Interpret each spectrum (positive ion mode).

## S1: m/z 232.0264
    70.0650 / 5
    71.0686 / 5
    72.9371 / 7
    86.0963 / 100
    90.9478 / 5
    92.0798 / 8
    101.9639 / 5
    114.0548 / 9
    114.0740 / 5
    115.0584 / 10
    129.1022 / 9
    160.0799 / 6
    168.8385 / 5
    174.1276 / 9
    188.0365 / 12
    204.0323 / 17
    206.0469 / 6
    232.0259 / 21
Precursor loses CO to 204.0323, CO2 to 188.0365. Fragments with one fitting formula: 114.0548 C5H8NO2+, 70.0650 C4H8N+. No confident formula. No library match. Observed at 296 s.

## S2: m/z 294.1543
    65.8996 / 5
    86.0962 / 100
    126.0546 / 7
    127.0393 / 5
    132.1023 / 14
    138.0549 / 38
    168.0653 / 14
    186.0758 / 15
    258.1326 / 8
Tentative composition C12H24NO7+. Observed at 308 s.
Candidates for C12H23NO7 [M+H]+, with the chance of each: Fructosyl leucine, CC(C)CC(NC1(CO)OC(CO)C(O)C1O)C(=O)O (0.14); Fructosyl isoleucine, CCC(C)C(NC1(CO)OC(CO)C(O)C1O)C(=O)O (0.04); not listed (0.82)
Peak formulas, by exact mass: 86.0962 C5H12N+; 126.0546 C6H8NO2+ (loss of C6H16O5); 127.0393 C6H7O3+ (loss of C6H17NO4); 132.1023 C6H14NO2+ (loss of C6H10O5); 138.0549 C7H8NO2+ (loss of C5H16O5); 258.1326 C12H20NO5+ (loss of 2 H2O)

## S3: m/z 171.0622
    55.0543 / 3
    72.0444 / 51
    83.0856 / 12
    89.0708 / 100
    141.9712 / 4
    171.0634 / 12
Tentative composition C6H12NaO4+. Observed at 308 s.

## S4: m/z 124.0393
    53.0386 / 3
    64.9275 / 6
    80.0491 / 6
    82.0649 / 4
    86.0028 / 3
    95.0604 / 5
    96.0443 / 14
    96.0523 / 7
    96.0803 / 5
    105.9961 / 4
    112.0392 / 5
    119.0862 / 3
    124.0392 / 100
Likely formula C6H5NO2 ([M+H]+, ion C6H6NO2+). Observed at 305 s.

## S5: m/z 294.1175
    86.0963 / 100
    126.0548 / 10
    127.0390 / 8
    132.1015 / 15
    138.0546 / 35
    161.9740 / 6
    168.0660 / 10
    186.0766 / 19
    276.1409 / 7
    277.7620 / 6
Likely formula C11H19NO8 ([M+H]+, ion C11H20NO8+). Observed at 309 s.
Candidates for C11H19NO8 [M+H]+, with the chance of each: N-Acetylmuramic Acid, CC(=O)NC1C(O)OC(CO)C(O)C1OC(C)C(=O)O (0.45); 2-Acetamido-4-O-(1-carboxyethyl)-2-deoxyglucose, CC(=O)NC1C(O)OC(CO)C(OC(C)C(=O)O)C1O (0.04); not listed (0.51)
Peak formulas, by exact mass: 86.0963 C5H12N+; 126.0548 C6H8NO2+ (loss of C5H12O6); 127.0390 C6H7O3+ (loss of C5H13NO5); 132.1015 C6H14NO2+ (loss of C5H6O6); 138.0546 C7H8NO2+ (loss of C4H12O6); 168.0660 C8H10NO3+ (loss of C3H10O5); 186.0766 C8H12NO4+ (loss of C3H8O4)

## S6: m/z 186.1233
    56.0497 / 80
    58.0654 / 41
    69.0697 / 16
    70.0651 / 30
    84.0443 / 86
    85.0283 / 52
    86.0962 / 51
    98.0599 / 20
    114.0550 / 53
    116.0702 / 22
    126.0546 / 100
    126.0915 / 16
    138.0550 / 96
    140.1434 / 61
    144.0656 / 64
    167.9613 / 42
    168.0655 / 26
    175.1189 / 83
The ion is C8H16N3O2+. A better scan would help confirm this. Observed at 307 s.
Peak formulas, by exact mass: 56.0497 C3H6N+ (loss of C5H10N2O2); 58.0654 C3H8N+ (loss of C5H8N2O2); 69.0697 C5H9+ (loss of C3H7N3O2); 70.0651 C4H8N+ (loss of C4H8N2O2); 84.0443 C4H6NO+ (loss of C4H10N2O); 85.0283 C4H5O2+ (loss of C4H11N3); 86.0962 C5H12N+ (loss of C3H4N2O2); 98.0599 C5H8NO+ (loss of C3H8N2O); 114.0550 C5H8NO2+ (loss of C3H8N2); 116.0702 C5H10NO2+ (loss of C3H6N2); 126.0546 C6H8NO2+ (loss of C2H8N2); 126.0915 C7H12NO+ (loss of CH4N2O)

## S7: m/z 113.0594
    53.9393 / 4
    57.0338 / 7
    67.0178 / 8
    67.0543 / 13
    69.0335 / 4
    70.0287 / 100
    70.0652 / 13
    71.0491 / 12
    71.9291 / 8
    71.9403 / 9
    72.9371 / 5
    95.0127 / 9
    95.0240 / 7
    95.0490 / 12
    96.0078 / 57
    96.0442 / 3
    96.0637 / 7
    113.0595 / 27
Precursor loses H2O to 95.0490, C2H2O to 71.0491, CH2O2 to 67.0543. Fragments with one fitting formula: 95.0490 C6H7O+, 71.0491 C4H7O+, 70.0287 C3H4NO+, 67.0543 C5H7+, 67.0178 C4H3O+, 57.0338 C3H5O+. No confident formula. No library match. Observed at 310 s.

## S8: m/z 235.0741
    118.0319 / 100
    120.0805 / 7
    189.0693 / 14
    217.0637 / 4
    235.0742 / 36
Likely formula C8H14N2O4S ([M+H]+, ion C8H15N2O4S+). Observed at 311 s.
Candidates for C8H14N2O4S [M+H]+, with the chance of each: CC(NC(=O)C1C[S+]([O-])CCN1)C(=O)O (in silico) (0.14); not listed (0.86)
Peak formulas, by exact mass: 118.0319 C4H8NOS+ (loss of C4H7NO3); 120.0805 C8H10N+ (loss of H5NO4S); 189.0693 C7H13N2O2S+ (loss of CH2O2); 235.0742 C8H15N2O4S+ precursor

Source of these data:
Organism or sample type: Homo sapiens
Material: vaginal fluid
Method: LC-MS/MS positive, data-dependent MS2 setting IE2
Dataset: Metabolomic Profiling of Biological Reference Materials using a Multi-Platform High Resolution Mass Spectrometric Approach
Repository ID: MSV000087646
